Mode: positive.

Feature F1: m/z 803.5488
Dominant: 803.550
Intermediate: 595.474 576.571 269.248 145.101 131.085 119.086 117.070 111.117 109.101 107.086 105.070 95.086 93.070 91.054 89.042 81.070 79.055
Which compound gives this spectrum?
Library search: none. No formula scored well. Low-mass fragments fit 145.101 C11H13+, 131.085 C10H11+, 119.086 C9H11+, 117.070 C9H9+, 111.117 C8H15+, 109.101 C8H13+, 107.086 C8H11+, 105.070 C8H9+, 95.086 C7H11+, 93.070 C7H9+, 91.054 C7H7+, 81.070 C6H9+, 79.055 C6H7+. tR 10.7 min.

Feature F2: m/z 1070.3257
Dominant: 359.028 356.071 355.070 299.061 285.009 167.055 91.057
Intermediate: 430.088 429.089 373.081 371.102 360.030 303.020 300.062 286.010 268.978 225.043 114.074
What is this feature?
Likely siloxane background ion. tR 13.0 min.

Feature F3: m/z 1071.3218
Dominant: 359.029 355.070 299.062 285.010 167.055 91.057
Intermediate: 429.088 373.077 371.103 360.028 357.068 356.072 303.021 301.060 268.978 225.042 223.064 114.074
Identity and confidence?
Likely siloxane background ion. tR 13.0 min.

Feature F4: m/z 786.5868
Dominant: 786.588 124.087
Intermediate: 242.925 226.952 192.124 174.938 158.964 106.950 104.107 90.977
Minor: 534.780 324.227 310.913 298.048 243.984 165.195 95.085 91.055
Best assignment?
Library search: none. No formula scored well. Low-mass fragments fit 124.087 C6H10N3+, 104.107 C5H14NO+. tR 13.1 min.

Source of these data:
MS platform: Q Exactive
Sample: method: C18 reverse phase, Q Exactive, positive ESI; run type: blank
Dataset: Lab ETNP 2017 and 2018
Tags: DOM, marine metabolomes
